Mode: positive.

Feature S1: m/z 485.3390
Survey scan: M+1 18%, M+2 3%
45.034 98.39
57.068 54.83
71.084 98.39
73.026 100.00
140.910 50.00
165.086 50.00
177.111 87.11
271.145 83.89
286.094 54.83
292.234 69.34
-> Fragments with one fitting formula: 71.084 C5H11+, 57.068 C4H9+, 45.034 C2H5O+. Elutes at 28.6 min. CE 20.

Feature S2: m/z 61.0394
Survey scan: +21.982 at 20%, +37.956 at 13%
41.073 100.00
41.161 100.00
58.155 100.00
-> Tentative composition CH5N2O+. A better scan would help confirm this. Much of the strong signal is not assigned to this ion. Elutes at 28.4 min. CE 20.

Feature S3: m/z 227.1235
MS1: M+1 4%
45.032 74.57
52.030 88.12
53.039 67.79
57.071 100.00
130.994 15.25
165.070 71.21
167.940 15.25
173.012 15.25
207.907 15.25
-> Fragments with one fitting formula: 57.071 C4H9+, 53.039 C4H5+, 45.032 C2H5O+. Elutes at 28.6 min. CE 20.

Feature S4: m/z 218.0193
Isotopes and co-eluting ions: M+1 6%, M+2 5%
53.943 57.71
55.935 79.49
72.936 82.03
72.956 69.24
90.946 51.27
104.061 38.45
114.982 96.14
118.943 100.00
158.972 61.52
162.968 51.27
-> Likely inorganic or metal-containing ion. Elutes at 28.8 min. CE 20.

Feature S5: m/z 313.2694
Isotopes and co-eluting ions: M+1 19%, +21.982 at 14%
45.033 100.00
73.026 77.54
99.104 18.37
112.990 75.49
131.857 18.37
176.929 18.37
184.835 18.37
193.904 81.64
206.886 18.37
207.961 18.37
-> The ion is C19H37O3+. A better scan would help confirm this. Much of the strong signal is not assigned to this ion. Elutes at 28.6 min. CE 20.

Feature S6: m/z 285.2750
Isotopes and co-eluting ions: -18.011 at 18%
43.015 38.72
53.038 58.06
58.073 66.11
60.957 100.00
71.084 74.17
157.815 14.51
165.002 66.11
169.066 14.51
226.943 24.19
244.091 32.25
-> Tentative composition C18H37O2+. A better scan would help confirm this. Much of the strong signal is not assigned to this ion. Elutes at 28.8 min. CE 20.

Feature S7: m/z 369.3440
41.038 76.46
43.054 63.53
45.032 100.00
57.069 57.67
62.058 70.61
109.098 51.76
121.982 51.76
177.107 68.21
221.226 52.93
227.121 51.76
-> Fragments with one fitting formula: 62.058 C2H8NO+, 57.069 C4H9+, 45.032 C2H5O+, 43.054 C3H7+, 41.038 C3H5+. Formula candidates: C22H45N2O2+ 0.36. The spectrum may be mixed. Elutes at 28.4 min. CE 20.

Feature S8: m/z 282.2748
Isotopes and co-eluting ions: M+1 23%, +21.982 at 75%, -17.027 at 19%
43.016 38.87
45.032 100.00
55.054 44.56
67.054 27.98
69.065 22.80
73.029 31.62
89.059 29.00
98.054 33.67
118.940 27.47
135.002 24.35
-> Tentative composition C18H36NO+. A better scan would help confirm this. Elutes at 28.5 min. CE 20.
Chance of each structure for C18H37NO2 [M+H-H2O]+: Palmitoylethanolamide, CCCCCCCCCCCCCCCC(=O)NCCO (0.23); none of these (0.77)
Fragment ions: 67.054 = C5H7+; 55.054 = C4H7+; 45.032 = C2H5O+; 43.016 = C2H3O+

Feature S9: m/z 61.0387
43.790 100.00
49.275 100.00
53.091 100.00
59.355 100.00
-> The ion is CH5N2O+. A better scan would help confirm this. Much of the strong signal is not assigned to this ion. The spectrum may be mixed. Elutes at 28.8 min. CE 20.

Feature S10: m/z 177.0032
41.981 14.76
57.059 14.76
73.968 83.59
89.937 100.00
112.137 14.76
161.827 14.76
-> Likely inorganic or metal-containing ion. Elutes at 28.8 min. CE 20.

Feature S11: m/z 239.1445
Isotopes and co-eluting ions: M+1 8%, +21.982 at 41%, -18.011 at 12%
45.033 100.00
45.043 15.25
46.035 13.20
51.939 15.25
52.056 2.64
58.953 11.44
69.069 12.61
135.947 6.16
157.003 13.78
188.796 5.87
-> Likely formula C10H22O6 ([M+H]+, ion C10H23O6+). A better scan would help confirm this. Elutes at 28.5 min. CE 20.
Chance of each structure for C10H22O6 [M+H]+: pentaethylene glycol, OCCOCCOCCOCCOCCO (0.24); none of these (0.76)
Fragment ions: 69.069 = C5H9+; 45.033 = C2H5O+

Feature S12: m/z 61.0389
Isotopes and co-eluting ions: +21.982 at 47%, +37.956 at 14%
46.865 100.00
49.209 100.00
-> The ion is CH5N2O+. A better scan would help confirm this. Elutes at 28.7 min. CE 20.

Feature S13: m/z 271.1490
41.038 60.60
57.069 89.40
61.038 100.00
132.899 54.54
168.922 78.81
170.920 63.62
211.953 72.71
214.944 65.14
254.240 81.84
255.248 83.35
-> Fragments with one fitting formula: 57.069 C4H9+, 41.038 C3H5+. Elutes at 28.4 min. CE 20.

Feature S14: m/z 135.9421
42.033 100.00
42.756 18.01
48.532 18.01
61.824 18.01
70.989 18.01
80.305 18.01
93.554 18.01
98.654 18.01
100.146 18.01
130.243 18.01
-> Likely inorganic or metal-containing ion. A better scan would help confirm this. Elutes at 28.8 min. CE 20.

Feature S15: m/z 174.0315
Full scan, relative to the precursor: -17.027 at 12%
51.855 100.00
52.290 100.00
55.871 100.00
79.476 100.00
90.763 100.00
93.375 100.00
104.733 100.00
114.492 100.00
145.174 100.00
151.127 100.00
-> Tentative composition C5H8N3O2S+. Much of the strong signal is not assigned to this ion. Elutes at 28.4 min. CE 20.

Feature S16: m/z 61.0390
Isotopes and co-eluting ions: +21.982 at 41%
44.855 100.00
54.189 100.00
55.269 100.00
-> The ion is CH5N2O+. A better scan would help confirm this. Much of the strong signal is not assigned to this ion. Elutes at 28.7 min. CE 20.

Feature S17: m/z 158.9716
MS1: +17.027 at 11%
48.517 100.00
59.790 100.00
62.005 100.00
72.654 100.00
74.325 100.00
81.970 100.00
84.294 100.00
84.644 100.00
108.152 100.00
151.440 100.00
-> Likely inorganic or metal-containing ion. A better scan would help confirm this. Elutes at 28.7 min. CE 20.

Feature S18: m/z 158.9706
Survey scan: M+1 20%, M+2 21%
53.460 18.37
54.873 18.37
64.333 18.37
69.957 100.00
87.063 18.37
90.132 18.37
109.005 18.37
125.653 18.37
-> Likely inorganic or metal-containing ion. A better scan would help confirm this. Elutes at 28.4 min. CE 20.

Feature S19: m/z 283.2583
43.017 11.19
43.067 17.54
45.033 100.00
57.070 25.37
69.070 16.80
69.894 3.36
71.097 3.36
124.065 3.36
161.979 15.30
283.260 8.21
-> Fragments with one fitting formula: 69.070 C5H9+, 57.070 C4H9+, 45.033 C2H5O+, 43.017 C2H3O+. Formula candidates: C18H35O2+ 0.13. Elutes at 28.4 min. CE 20.

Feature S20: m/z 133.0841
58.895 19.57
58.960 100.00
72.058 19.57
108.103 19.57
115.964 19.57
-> Tentative composition C6H13O3+. A better scan would help confirm this. Much of the strong signal is not assigned to this ion. Elutes at 28.5 min. CE 20.

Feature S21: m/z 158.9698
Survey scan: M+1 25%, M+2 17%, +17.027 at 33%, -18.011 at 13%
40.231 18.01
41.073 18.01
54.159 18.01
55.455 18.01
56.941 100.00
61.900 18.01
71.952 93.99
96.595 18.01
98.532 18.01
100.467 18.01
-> Likely inorganic or metal-containing ion. A better scan would help confirm this. Elutes at 28.6 min. CE 20.

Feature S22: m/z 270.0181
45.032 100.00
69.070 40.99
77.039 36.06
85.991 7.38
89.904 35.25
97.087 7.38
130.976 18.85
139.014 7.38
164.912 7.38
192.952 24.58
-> Fragments with one fitting formula: 69.070 C5H9+, 45.032 C2H5O+. Elutes at 28.7 min. CE 20.

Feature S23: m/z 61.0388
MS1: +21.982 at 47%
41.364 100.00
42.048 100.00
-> The ion is CH5N2O+. A better scan would help confirm this. Much of the strong signal is not assigned to this ion. Elutes at 28.7 min. CE 20.

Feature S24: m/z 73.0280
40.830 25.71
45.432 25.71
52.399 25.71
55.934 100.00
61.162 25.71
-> Tentative composition C3H5O2+. Possibly formed in the source. Much of the strong signal is not assigned to this ion. Elutes at 28.4 min. CE 20.

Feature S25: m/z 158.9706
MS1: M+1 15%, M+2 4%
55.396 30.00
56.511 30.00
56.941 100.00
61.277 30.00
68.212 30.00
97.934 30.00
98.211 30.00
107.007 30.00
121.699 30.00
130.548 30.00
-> Likely iron adduct ion: FeC4H7O3+. A better scan would help confirm this. Elutes at 28.5 min. CE 20.

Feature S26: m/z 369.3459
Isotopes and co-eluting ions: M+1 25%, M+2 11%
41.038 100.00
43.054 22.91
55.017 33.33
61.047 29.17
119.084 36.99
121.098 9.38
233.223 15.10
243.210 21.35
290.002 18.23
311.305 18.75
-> Formula candidates: C22H45N2O2+ 0.69. Top candidate: [M+H]+ of C22H44N2O2. Assuming C22H45N2O2+: assigned ions: 311.305 C19H39N2O+, 233.223 C12H29N2O2+, 121.098 C4H13N2O2+, 119.084 C9H11+, 55.017 C3H3O+, 43.054 C3H7+, 41.038 C3H5+. Elutes at 28.8 min. CE 20.

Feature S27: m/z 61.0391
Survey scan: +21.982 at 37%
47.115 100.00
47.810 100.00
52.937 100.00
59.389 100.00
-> Tentative composition CH5N2O+. A better scan would help confirm this. Elutes at 28.4 min. CE 20.

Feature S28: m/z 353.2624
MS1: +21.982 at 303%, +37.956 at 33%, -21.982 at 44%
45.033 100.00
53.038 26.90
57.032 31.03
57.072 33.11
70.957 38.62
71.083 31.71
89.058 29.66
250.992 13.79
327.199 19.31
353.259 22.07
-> Fragments with one fitting formula: 89.058 C4H9O2+, 71.083 C5H11+, 57.032 C3H5O+, 45.033 C2H5O+. Elutes at 28.5 min. CE 20.

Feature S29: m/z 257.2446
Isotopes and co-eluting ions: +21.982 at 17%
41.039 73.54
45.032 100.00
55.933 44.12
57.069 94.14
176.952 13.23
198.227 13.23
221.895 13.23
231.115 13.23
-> Tentative composition C16H33O2+. A better scan would help confirm this. Elutes at 28.7 min. CE 20.
Fragment ions: 57.069 = C4H9+; 45.032 = C2H5O+; 41.039 = C3H5+

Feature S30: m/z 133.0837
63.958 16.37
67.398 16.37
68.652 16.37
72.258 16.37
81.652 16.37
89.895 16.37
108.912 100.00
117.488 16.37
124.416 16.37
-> Tentative composition C6H13O3+. A better scan would help confirm this. Much of the strong signal is not assigned to this ion. Elutes at 28.7 min. CE 20.

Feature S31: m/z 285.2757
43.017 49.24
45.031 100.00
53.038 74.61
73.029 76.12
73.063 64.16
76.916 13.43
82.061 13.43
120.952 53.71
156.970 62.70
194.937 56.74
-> Fragments with one fitting formula: 73.029 C3H5O2+, 43.017 C2H3O+. Elutes at 28.4 min. CE 20.

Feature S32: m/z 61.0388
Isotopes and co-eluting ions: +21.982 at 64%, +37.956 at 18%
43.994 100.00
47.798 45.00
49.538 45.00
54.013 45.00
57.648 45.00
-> The ion is CH5N2O+. A better scan would help confirm this. Much of the strong signal is not assigned to this ion. Elutes at 28.7 min. CE 20.

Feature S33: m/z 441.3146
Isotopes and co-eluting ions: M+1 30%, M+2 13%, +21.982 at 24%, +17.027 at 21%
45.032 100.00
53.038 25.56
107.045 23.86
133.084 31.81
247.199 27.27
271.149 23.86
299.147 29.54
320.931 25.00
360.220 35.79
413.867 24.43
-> [M+H]+ of C25H44O6; best candidate, uncertain: CCCCCCCCCc1ccc(OCCOCCOCCOCCOCCO)cc1. A better scan would help confirm this. Elutes at 28.5 min. CE 20.
Chance of each structure for C25H44O6 [M+H]+: CCCCCCCCCc1ccc(OCCOCCOCCOCCOCCO)cc1 (0.66); none of these (0.34)
Fragment ions: 299.147 = C15H23O6+; 53.038 = C4H5+; 45.032 = C2H5O+

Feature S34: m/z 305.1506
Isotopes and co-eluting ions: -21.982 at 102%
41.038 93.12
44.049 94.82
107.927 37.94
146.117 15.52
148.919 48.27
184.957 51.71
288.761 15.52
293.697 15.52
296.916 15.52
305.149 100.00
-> Fragments with one fitting formula: 44.049 C2H6N+, 41.038 C3H5+. Elutes at 28.5 min. CE 20.

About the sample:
Sample origin: Homo sapiens
Instrument: Bruker TIMS tof MS
Extract: untreated raw urine
Material: urine
Run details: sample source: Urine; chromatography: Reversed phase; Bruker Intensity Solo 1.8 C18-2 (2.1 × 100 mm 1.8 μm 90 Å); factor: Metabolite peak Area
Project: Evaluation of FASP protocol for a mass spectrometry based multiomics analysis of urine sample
